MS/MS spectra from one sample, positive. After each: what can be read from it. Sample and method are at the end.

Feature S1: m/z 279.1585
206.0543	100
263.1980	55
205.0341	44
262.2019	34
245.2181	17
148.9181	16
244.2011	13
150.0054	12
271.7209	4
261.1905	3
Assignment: The ion is C16H23O4+. This scan alone may not settle the call. Some main peaks are unassigned, so the spectrum may be mixed. RT 7.6 min.

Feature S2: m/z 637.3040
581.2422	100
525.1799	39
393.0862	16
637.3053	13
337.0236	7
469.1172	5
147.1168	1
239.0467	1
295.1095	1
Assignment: Candidate ion formulas, none certain: C29H49O15+, score 0.77. The first would be C29H48O15 as [M+H]+. Under C29H49O15+: main product ions: 581.2422 C25H41O15+, 525.1799 C21H33O15+, 469.1172 C17H25O15+, 393.0862 C11H21O15+, 337.0236 C7H13O15+. Losses from the precursor: C4H8 to 581.2422. RT 7.9 min.

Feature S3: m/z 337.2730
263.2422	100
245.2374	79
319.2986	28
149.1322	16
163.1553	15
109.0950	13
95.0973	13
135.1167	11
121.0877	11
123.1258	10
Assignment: Ion formula probably C21H37O3+. Some main peaks are unassigned, so the spectrum may be mixed. RT 8.5 min.

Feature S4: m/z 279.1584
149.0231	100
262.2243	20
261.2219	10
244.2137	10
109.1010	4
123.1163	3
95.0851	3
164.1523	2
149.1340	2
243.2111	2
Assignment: [M+H]+ of C16H22O4; a weak lead is Dibutyl phthalate, CCCCOC(=O)c1ccccc1C(=O)OCCCC or something close to it. This scan alone may not settle the call. RT 7.7 min.
Fragment ions: 149.0231: C8H5O3+
Structure candidates for C16H22O4 [M+H]+, most likely first: 52% Dibutyl phthalate, CCCCOC(=O)c1ccccc1C(=O)OCCCC; 48% none of these

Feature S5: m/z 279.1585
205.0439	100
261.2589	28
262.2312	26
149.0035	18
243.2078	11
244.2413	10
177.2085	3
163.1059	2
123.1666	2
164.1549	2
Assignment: The ion is C16H23O4+. This scan alone may not settle the call. Some main peaks are unassigned, so the spectrum may be mixed. RT 7.4 min.

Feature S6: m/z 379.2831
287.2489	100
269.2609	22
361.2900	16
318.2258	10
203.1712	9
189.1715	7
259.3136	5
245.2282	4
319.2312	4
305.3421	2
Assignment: The ion is C23H39O4+. This scan alone may not settle the call. Some main peaks are unassigned, so the spectrum may be mixed. RT 8.3 min.

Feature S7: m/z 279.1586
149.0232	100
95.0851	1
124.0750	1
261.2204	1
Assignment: Ion C16H23O4+, likely [M+H]+ of C16H22O4; structure open. Class: Benzene and substituted derivatives. RT 8.9 min.
Fragment ions: 149.0232: C8H5O3+
Structure candidates for C16H22O4 [M+H]+, most likely first: 30% Dibutyl phthalate, CCCCOC(=O)c1ccccc1C(=O)OCCCC; 7% Diisobutyl phthalate, CC(C)COC(=O)c1ccccc1C(=O)OCC(C)C; 5% MEHP, CCCCC(CC)COC(=O)c1ccccc1C(=O)O; 58% none of these

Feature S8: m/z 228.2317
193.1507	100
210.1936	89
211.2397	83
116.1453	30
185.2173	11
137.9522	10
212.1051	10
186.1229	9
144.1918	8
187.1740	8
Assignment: Ion formula probably C14H30NO+. This scan alone may not settle the call. Some main peaks are unassigned, so the spectrum may be mixed. RT 7.6 min.

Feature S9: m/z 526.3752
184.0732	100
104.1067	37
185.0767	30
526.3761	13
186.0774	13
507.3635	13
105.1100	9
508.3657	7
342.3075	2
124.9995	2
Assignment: Ion formula probably C26H55NO7P+. The selected precursor is its M+2 isotope peak. RT 9.0 min.

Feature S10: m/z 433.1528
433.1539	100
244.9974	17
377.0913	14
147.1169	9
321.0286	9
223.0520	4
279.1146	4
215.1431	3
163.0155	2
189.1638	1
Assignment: Candidate ion formulas, none certain: C19H31O7P2+, score 0.42; C24H27NaO4P+, score 0.13. Losses from the precursor: C4H8 to 377.0913. By mass alone: 147.1169 C11H15+. RT 7.5 min.

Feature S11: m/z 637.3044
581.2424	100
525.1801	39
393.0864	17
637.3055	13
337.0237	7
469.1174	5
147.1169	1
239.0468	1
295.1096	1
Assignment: Candidate ion formulas, none certain: C29H49O15+, score 0.87. The first would be C29H48O15 as [M+H]+. Under C29H49O15+: fragments: 581.2424 C25H41O15+, 525.1801 C21H33O15+, 469.1174 C17H25O15+, 393.0864 C11H21O15+, 337.0237 C7H13O15+. Losses from the precursor: C4H8 to 581.2424. RT 8.1 min.

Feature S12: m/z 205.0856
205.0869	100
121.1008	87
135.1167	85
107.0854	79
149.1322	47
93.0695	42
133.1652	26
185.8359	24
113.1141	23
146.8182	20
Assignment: The ion is C12H13O3+. RT 8.4 min.

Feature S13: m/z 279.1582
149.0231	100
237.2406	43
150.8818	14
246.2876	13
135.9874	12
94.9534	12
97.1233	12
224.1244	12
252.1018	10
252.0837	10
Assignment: Ion C16H23O4+, likely [M+H]+ of C16H22O4; structure open. RT 9.1 min.

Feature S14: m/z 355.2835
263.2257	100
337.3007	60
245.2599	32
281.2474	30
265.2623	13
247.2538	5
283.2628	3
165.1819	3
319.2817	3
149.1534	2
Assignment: Ion formula probably C21H39O4+. Another ion of the same compound would help confirm this. Some main peaks are unassigned, so the spectrum may be mixed. RT 8.5 min.

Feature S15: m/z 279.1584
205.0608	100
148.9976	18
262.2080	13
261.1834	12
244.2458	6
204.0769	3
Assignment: The ion is C16H23O4+. This scan alone may not settle the call. Some main peaks are unassigned, so the spectrum may be mixed. RT 7.7 min.

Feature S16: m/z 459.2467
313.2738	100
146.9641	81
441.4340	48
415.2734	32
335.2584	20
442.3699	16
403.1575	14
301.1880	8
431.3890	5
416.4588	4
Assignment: Ion formula probably C21H41NaO7P+. This scan alone may not settle the call. RT 7.6 min.

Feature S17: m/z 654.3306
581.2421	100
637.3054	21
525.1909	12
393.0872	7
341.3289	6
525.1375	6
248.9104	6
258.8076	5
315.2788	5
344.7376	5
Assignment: Ion formula probably C33H54NO8P2+. This spectrum alone may not be enough to confirm it. RT 8.0 min.
Fragment ions: 393.0872: C15H23O8P2+; 581.2421: C29H43O8P2+ loss of C4H11N; 637.3054: C33H51O8P2+ loss of NH3
Structure candidates for C33H50O8P2 [M+NH4]+, most likely first: 30% CC(C)(C)c1ccc(OP2(=O)OCC3(CO2)COP(=O)(Oc2ccc(C(C)(C)C)cc2C(C)(C)C)OC3)c(C(C)(C)C)c1; 70% none of these

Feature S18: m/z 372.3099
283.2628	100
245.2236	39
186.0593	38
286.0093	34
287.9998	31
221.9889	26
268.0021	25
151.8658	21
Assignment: Ion formula probably C21H42NO4+. RT 8.5 min.

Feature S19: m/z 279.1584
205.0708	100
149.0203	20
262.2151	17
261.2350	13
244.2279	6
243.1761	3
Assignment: The ion is C16H23O4+. This scan alone may not settle the call. Some main peaks are unassigned, so the spectrum may be mixed. RT 8.0 min.

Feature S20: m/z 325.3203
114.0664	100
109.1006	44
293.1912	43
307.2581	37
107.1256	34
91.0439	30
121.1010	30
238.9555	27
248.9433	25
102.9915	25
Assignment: By mass alone: 121.1010 C9H13+, 114.0664 C4H8N3O+, 109.1006 C8H13+. RT 8.3 min.

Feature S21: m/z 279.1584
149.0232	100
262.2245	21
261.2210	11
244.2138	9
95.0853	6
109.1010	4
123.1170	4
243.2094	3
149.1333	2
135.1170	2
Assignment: Ion C16H23O4+, likely [M+H]+ of C16H22O4; structure open. Class: Benzene and substituted derivatives. RT 7.8 min.
Fragment ions: 95.0853: C7H11+; 149.0232: C8H5O3+
Structure candidates for C16H22O4 [M+H]+, most likely first: 30% Dibutyl phthalate, CCCCOC(=O)c1ccccc1C(=O)OCCCC; 7% Diisobutyl phthalate, CC(C)COC(=O)c1ccccc1C(=O)OCC(C)C; 5% MEHP, CCCCC(CC)COC(=O)c1ccccc1C(=O)O; 58% none of these

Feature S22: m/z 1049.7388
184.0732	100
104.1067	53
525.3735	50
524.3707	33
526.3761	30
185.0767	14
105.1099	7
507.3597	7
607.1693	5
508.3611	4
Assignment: Ion formula probably C52H109N2O14P2+. The selected precursor is its M+2 isotope peak. RT 9.1 min.

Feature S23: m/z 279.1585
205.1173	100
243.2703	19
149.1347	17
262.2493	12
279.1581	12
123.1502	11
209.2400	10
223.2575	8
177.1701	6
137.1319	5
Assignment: Ion formula probably C16H23O4+. This scan alone may not settle the call. Some main peaks are unassigned, so the spectrum may be mixed. RT 8.2 min.

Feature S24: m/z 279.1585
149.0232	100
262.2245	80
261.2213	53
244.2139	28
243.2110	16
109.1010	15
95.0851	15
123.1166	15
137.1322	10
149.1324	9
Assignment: Ion C16H23O4+, likely [M+H]+ of C16H22O4; structure open. RT 7.4 min.

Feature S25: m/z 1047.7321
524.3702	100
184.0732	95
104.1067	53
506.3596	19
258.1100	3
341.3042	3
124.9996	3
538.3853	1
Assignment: The ion is C52H109N2O14P2+. Class: Glycerophospholipids. RT 9.0 min.
Fragment ions: 104.1067: C5H14NO+; 184.0732: C5H15NO4P+; 506.3596: C26H53NO6P+

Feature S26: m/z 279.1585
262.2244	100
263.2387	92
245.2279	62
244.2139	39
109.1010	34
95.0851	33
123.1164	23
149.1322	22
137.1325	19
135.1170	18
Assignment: The ion is C16H23O4+. RT 7.6 min.

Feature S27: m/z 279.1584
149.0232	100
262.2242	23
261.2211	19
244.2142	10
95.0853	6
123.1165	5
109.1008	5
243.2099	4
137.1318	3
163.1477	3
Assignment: Ion C16H23O4+, likely [M+H]+ of C16H22O4; structure open. Class: Benzene and substituted derivatives. RT 8.0 min.
Fragment ions: 95.0853: C7H11+; 109.1008: C8H13+; 123.1165: C9H15+; 149.0232: C8H5O3+
Structure candidates for C16H22O4 [M+H]+, most likely first: 30% Dibutyl phthalate, CCCCOC(=O)c1ccccc1C(=O)OCCCC; 7% Diisobutyl phthalate, CC(C)COC(=O)c1ccccc1C(=O)OCC(C)C; 5% MEHP, CCCCC(CC)COC(=O)c1ccccc1C(=O)O; 58% none of these

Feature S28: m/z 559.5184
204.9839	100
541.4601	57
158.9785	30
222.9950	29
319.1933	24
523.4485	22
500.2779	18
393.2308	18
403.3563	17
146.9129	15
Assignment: Ion formula probably C36H67N2O2+. This scan alone may not settle the call. RT 8.5 min.

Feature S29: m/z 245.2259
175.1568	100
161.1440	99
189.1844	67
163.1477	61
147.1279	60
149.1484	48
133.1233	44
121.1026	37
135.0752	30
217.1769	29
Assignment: Ion formula probably C18H29+. Another ion of the same compound would help confirm this. Some main peaks are unassigned, so the spectrum may be mixed. RT 8.4 min.

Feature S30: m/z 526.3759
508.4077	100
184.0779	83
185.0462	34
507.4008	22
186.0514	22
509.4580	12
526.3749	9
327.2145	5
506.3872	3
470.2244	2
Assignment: Ion formula probably C26H55NO7P+. The selected precursor is its M+2 isotope peak. RT 8.7 min.

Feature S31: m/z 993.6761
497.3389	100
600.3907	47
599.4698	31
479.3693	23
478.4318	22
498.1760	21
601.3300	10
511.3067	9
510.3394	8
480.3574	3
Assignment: Ion formula probably C48H101N2O14P2+. The selected precursor is its M+2 isotope peak. RT 7.5 min.

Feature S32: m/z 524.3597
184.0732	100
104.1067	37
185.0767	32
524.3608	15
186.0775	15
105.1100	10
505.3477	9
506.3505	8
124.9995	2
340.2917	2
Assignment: Ion formula probably C26H53NO7P+. The selected precursor is its M+2 isotope peak. RT 7.7 min.

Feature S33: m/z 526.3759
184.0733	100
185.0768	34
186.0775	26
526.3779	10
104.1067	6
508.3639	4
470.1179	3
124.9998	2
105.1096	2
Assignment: The ion is C26H55NO7P+. Class: Glycerophospholipids. The selected precursor is its M+2 isotope peak. RT 8.7 min.

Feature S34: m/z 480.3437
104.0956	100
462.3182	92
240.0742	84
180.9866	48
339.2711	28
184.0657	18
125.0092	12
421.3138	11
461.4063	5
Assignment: The ion is C24H51NO6P+. This scan alone may not settle the call. RT 8.0 min.

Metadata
Organism: Homo sapiens
Extract: modified Folch chloroform/methanol
Material: plasma
Method: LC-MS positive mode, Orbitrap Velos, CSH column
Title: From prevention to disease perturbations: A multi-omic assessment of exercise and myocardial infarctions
